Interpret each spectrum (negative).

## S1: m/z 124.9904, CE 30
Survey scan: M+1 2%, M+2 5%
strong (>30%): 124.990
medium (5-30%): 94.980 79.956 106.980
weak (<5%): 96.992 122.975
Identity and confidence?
Likely inorganic or metal-containing ion. Confidence 0.80. RT = 7.3 min

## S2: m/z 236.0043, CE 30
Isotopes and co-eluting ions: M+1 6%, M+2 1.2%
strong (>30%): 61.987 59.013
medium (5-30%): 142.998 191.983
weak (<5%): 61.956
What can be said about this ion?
Formula candidates: C6H6NO9- (73% of fragment height); C7H10NO4S2- (77% of fragment height). If C6H6NO9-: assigned ions: 142.998 C5H3O5-, 59.013 C2H3O2-. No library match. RT = 7.3 min

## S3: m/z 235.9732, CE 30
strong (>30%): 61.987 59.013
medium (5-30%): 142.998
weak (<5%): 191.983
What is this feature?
Reads as salt cluster ion (C4H8NO6PK-). Confidence 0.97. The spectrum may be mixed. RT = 7.2 min

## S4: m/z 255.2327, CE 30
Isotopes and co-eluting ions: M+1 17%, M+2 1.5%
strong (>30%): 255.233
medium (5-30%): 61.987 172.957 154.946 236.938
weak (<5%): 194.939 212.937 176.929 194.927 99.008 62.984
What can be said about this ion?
Composition C16H31O2-; not identified further. This scan alone may not settle the call. RT = 7.3 min

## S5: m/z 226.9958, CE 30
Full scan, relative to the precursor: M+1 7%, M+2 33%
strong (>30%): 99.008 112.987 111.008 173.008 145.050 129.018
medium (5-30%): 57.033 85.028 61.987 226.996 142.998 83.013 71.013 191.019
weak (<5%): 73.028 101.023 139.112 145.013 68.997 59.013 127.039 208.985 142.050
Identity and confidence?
Tentative composition C6H8ClO7-. Confidence 0.81. RT = 7.3 min.
Peaks:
- 57.033 C3H5O-
- 71.013 C3H3O2-
- 73.028 C3H5O2-
- 83.013 C4H3O2-
- 85.028 C4H5O2-
- 99.008 C4H3O3-
- 111.008 C5H3O3-
- 112.987 C4HO4-
- 129.018 C5H5O4-
- 142.998 C5H3O5-
- 173.008 C6H5O6-
- 191.019 C6H7O7-
- 226.996 C6H8ClO7- precursor

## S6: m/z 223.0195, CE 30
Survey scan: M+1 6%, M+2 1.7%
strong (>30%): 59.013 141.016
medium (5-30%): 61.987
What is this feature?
Reads as salt cluster ion (C6H9O6Na2-). Confidence 0.97. RT = 7.3 min

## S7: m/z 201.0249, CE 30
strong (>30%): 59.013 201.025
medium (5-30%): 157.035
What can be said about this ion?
Neutral losses: CO2 to 157.035. No formula scored well. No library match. RT = 7.3 min

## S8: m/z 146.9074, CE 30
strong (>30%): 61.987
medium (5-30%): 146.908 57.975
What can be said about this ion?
Likely inorganic or metal-containing ion. Confidence 0.65. The spectrum may be mixed. RT = 7.3 min

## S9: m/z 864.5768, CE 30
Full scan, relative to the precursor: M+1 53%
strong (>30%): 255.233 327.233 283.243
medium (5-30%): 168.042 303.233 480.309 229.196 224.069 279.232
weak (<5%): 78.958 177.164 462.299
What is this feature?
Composition C48H83NO10P-; not identified further. Confidence 0.98. RT = 7.3 min.
Peaks:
- 168.042 C4H11NO4P-
- 229.196 C17H25-
- 279.232 C18H31O2-

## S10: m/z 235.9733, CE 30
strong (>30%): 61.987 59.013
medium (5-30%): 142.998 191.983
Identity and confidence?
Reads as salt cluster ion (C4H8NO6PK-). Confidence 0.97. The spectrum may be mixed. RT = 7.3 min

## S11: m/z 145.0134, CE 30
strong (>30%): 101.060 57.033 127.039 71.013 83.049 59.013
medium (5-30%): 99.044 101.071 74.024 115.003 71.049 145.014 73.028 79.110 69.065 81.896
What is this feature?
Tentative composition C5H5O5-. The spectrum may be mixed. RT = 7.3 min

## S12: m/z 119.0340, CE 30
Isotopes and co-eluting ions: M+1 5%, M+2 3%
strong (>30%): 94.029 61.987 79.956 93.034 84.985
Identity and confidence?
Likely inorganic or metal-containing ion. This scan alone may not settle the call. Confidence 0.78. RT = 7.3 min

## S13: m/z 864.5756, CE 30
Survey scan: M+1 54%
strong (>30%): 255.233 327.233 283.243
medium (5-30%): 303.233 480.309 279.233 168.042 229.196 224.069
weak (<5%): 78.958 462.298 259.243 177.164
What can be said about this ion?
Composition C48H83NO10P-; not identified further. Confidence 0.98. RT = 7.3 min.
Peaks:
- 168.042 C4H11NO4P-
- 229.196 C17H25-
- 279.233 C18H31O2-
- 480.309 C30H42NO4-

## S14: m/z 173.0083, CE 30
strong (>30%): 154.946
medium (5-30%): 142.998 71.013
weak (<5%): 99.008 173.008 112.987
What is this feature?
Tentative composition C6H5O6-. The call may need more than this one scan. Much of the strong signal is not assigned to this ion. The spectrum may be mixed. RT = 7.3 min

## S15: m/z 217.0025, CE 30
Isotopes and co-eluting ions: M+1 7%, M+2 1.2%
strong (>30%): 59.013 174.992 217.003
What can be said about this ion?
Likely formula C3H8O6S ([M+HCOO]-, ion C4H9O8S-). This ion alone may not settle the call. Confidence 0.88. RT = 7.3 min.
Peaks:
- 59.013 C2H3O2-
- 217.003 C4H9O8S- precursor

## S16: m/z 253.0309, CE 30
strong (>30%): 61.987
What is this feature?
Likely inorganic or metal-containing ion. This scan alone may not settle the call. Confidence 0.78. RT = 7.3 min

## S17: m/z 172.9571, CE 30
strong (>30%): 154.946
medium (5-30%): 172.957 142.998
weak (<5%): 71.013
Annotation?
Likely inorganic or metal-containing ion. Confidence 0.80. RT = 7.2 min

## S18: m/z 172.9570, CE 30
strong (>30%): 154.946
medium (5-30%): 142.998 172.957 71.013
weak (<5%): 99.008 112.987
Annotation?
Likely inorganic or metal-containing ion. Confidence 0.80. RT = 7.3 min

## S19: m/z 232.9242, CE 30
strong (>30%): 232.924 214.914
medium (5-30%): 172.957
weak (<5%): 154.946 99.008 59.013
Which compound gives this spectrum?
Likely inorganic or metal-containing ion. Confidence 0.80. RT = 7.3 min

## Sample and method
Organism: Mus musculus
MS platform: Thermo Q Exactive HF-X Orbitrap
Genotype: wild type
Extract: acetonitrile/methanol/water 4/4/2
Treatment: fed (control)
Method: HILIC negative mode
Material: Liver
Dataset: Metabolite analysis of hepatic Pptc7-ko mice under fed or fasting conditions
